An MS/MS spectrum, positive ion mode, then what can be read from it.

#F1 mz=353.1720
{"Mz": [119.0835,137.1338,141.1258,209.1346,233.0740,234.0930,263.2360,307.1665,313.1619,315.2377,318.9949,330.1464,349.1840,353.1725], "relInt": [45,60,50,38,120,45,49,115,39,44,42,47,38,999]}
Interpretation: Best ion formula, uncertain: C20H26NaO4+. Another ion of the same compound would help confirm this. RT 330 s.

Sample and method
Organism: Homo sapiens
Acquired on: maXis
Preparation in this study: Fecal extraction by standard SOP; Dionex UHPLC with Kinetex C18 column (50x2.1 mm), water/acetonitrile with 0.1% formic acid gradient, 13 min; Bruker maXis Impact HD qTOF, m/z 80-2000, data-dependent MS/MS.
Material: feces
Data set: Danone fermentation study
MassIVE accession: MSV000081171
